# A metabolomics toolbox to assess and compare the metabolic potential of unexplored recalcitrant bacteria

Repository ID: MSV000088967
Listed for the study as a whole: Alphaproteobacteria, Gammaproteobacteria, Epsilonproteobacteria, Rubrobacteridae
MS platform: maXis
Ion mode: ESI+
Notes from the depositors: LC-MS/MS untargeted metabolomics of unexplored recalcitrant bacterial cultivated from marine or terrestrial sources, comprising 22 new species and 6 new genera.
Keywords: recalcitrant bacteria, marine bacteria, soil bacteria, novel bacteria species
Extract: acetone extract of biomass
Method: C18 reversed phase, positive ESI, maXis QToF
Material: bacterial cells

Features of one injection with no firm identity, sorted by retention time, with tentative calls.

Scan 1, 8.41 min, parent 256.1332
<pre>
[144.081, 100] [C10H10N+ loss of C6H8O2]
[201.139, 50]
[128.107, 10]
[117.070, 7] [C9H9+ loss of C7H9NO2]
[143.073, 7]
</pre>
Ion formula probably C16H18NO2+. Estimated probability 0.76.

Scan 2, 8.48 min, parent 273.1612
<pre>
[215.118, 100] [C13H15N2O+ loss of C3H6O]
[158.097, 15] [C11H12N+ loss of C5H9NO2]
[130.066, 15] [C9H8N+ loss of C7H13NO2]
[216.121, 13]
[70.065, 13] [C4H8N+]
[118.066, 8] [C8H8N+ loss of C8H13NO2]
[144.045, 6] [C9H6NO+ loss of C7H15NO]
[157.077, 4] [C10H9N2+ loss of C6H12O2]
</pre>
Ion formula probably C16H21N2O2+. This ion alone may not settle the call. Estimated probability 0.61.

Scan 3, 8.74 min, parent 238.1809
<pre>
[238.181, 100] [C14H24NO2+ precursor]
[192.175, 54] [C13H22N+ loss of CH2O2]
[144.081, 18]
[97.076, 10]
[150.129, 9] [C10H16N+ loss of C4H8O2]
[91.055, 7] [C7H7+ loss of C7H17NO2]
[193.179, 7]
[108.082, 7] [C7H10N+ loss of C7H14O2]
[136.113, 6] [C9H14N+ loss of C5H10O2]
[107.086, 5] [C8H11+ loss of C6H13NO2]
</pre>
Ion C14H24NO2+, likely [M+H]+ of C14H23NO2; structure open. Likely class: Carboxylic acids and derivatives. Estimated probability 0.85.

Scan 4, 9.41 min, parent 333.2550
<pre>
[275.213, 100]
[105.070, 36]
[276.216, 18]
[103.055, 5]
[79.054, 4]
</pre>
Candidate ion formulas, none certain: C20H33N2O2+ 0.72. If right, neutral C20H32N2O2, [M+H]+. If C20H33N2O2+: main product ions: 275.213 C17H27N2O+, 105.070 C8H9+, 103.055 C8H7+, 79.054 C6H7+.

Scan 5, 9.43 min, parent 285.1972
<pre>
[285.197, 100] [C18H25N2O+ precursor]
[105.071, 27] [C8H9+ loss of C10H16N2O]
[201.139, 20] [C13H17N2+ loss of C5H8O]
[79.055, 8] [C6H7+]
[103.054, 5] [C8H7+ loss of C10H18N2O]
[77.039, 5] [C6H5+]
</pre>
Ion C18H25N2O+, likely [M+H]+ of C18H24N2O; structure open. Estimated probability 0.90.

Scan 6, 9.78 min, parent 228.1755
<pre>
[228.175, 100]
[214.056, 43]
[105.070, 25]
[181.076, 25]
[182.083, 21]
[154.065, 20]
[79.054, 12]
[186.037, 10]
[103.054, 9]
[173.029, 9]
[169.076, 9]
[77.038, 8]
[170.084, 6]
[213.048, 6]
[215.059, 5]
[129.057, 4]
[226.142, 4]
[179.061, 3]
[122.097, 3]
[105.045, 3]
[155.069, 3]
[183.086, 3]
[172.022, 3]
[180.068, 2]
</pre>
The ion is C16H22N+. This scan alone may not settle the call.

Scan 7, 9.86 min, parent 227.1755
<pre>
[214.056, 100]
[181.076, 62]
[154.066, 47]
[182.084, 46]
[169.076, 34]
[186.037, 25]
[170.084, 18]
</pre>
Ion formula probably C12H23N2O2+. Much of the strong signal is not assigned to this ion.

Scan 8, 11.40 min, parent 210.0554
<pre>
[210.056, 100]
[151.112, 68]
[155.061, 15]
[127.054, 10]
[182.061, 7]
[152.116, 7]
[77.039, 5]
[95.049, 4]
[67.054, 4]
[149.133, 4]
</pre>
Losses from the precursor: CO to 182.061. Small ions: 127.054 C10H7+, 77.039 C6H5+.

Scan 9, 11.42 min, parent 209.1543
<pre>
[151.112, 100] [C10H15O+ loss of C3H6O]
[155.060, 16]
[152.115, 14]
[182.061, 12]
[127.054, 11]
[149.133, 10] [C11H17+ loss of C2H4O2]
[77.038, 8] [C6H5+ loss of C7H16O2]
[95.049, 5] [C6H7O+ loss of C7H14O]
[79.054, 5] [C6H7+ loss of C7H14O2]
[173.132, 4] [C13H17+ loss of 2 H2O]
[67.054, 4] [C5H7+ loss of C8H14O2]
</pre>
Ion C13H21O2+, likely [M+H]+ of C13H20O2; structure open. Estimated probability 0.72.

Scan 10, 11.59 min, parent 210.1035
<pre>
[210.103, 100] [C13H12N3+ precursor]
[115.055, 13] [C9H7+ loss of C4H5N3]
[151.113, 5]
[169.076, 4] [C11H9N2+ loss of C2H3N]
[117.057, 4]
</pre>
Ion formula probably C13H12N3+. Estimated probability 0.81.

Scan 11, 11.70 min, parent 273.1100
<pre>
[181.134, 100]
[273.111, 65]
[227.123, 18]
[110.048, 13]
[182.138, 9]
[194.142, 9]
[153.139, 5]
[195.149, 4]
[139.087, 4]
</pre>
Small ions: 153.139 C9H17N2+. Candidate ion formulas, none certain: C12H21N2OS2+ 0.25.

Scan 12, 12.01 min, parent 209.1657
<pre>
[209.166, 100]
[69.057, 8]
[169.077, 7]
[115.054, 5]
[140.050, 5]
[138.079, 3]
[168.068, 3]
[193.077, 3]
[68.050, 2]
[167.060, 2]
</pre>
Small ions: 68.050 C4H6N+.

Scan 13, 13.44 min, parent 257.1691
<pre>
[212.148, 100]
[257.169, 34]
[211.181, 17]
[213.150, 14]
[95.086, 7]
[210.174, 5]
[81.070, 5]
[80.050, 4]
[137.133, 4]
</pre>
Losses from the precursor: CH3NO to 212.148. Candidate ion formulas, none certain: C13H25N2OS+ 0.83. If right, neutral C13H24N2OS, [M+H]+. If C13H25N2OS+: assigned ions: 212.148 C12H22NS+, 211.181 C12H23N2O+, 137.133 C10H17+, 95.086 C7H11+, 81.070 C6H9+, 80.050 C5H6N+.

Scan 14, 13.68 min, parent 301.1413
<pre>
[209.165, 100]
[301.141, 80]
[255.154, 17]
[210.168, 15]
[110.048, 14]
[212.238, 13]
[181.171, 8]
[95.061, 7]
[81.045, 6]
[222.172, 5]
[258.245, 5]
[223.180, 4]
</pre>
Small ions: 95.061 C5H7N2+, 81.045 C4H5N2+. Candidate ion formulas, none certain: C14H25N2OS2+ 0.08.

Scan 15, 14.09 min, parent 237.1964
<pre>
[237.197, 100] [C14H25N2O+ precursor]
[69.057, 10]
[138.079, 2]
[68.049, 2] [C4H6N+ loss of C10H19NO]
[123.093, 2] [C7H11N2+ loss of C7H14O]
[109.076, 1] [C6H9N2+ loss of C8H16O]
[110.084, 1]
</pre>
Ion C14H25N2O+, likely [M+H]+ of C14H24N2O; structure open. Estimated probability 0.71.
Candidates for C14H24N2O [M+H]+, with the chance of each: 2-(2,5-dimethylpyrazol-3-yl)-1-(3-ethylcyclopentyl)ethanol, CCC1CCC(C(O)Cc2cc(C)nn2C)C1, p=0.11; 2-(2,5-dimethylpyrazol-3-yl)-1-(4-methylcyclohexyl)ethanol, Cc1cc(CC(O)C2CCC(C)CC2)n(C)n1, p=0.06; 1-cycloheptyl-2-(2,5-dimethylpyrazol-3-yl)ethanol, Cc1cc(CC(O)C2CCCCCC2)n(C)n1, p=0.04; 2-(2,5-dimethylpyrazol-3-yl)-1-(3-methylcyclohexyl)ethanol, Cc1cc(CC(O)C2CCCC(C)C2)n(C)n1, p=0.04; something else, p=0.75

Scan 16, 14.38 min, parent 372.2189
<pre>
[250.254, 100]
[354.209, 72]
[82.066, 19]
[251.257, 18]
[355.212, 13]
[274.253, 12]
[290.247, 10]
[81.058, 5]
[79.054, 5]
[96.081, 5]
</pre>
The ion is C17H35NNaO4S+. This ion alone may not settle the call.

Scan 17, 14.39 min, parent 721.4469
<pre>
[354.209, 100]
[372.220, 41]
[250.254, 21] [C17H32N+]
[355.212, 19]
[82.065, 10] [C5H8N+]
[373.222, 9]
[356.205, 5]
[274.251, 5]
</pre>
Ion C34H70N2NaO8S2+, likely [2M+Na]+ of C17H35NO4S; structure open. This ion alone may not settle the call. Estimated probability 0.81.

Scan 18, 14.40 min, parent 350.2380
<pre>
[332.227, 100] [C17H34NO3S+ loss of H2O]
[250.254, 97] [C17H32N+ loss of H4O4S]
[333.231, 20]
[251.258, 18]
[82.066, 15] [C5H8N+]
[150.023, 13] [C4H8NO3S+]
[138.023, 7] [C3H8NO3S+]
[96.081, 6] [C6H10N+]
[124.007, 5] [C2H6NO3S+]
[334.225, 4]
[79.054, 4] [C6H7+]
</pre>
Ion C17H36NO4S+, likely [M+H]+ of C17H35NO4S; structure open. Estimated probability 0.88.

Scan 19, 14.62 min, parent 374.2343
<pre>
[357.280, 100]
[358.284, 21]
[81.070, 19] [C6H9+]
[93.070, 17] [C7H9+]
[105.070, 17] [C8H9+]
[339.270, 17]
[95.086, 16] [C7H11+]
[215.180, 15] [C16H23+ loss of CH14NNaO4S]
[107.086, 15] [C8H11+]
[91.054, 14] [C7H7+]
[195.139, 13] [C12H19O2+ loss of C5H18NNaO2S]
[135.117, 13] [C10H15+]
[79.054, 12] [C6H7+]
[175.149, 12] [C13H19+ loss of C4H18NNaO4S]
[321.259, 12]
[247.171, 11]
[119.086, 11] [C9H11+]
[201.165, 11] [C15H21+ loss of C2H16NNaO4S]
[67.055, 10] [C5H7+]
[161.134, 10] [C12H17+]
[121.102, 9] [C9H13+]
[147.117, 9] [C11H15+]
[243.213, 9] [C15H31S+ loss of C2H6NNaO4]
[133.102, 8] [C10H13+]
[261.186, 8]
[149.133, 8] [C11H17+]
[275.202, 7] [C15H31O2S+ loss of C2H6NNaO2]
[229.195, 7]
</pre>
Ion C17H37NNaO4S+, likely [M+Na]+ of C17H37NO4S; structure open. Likely class: Organic sulfonic acids and derivatives. This ion alone may not settle the call. Estimated probability 0.92.
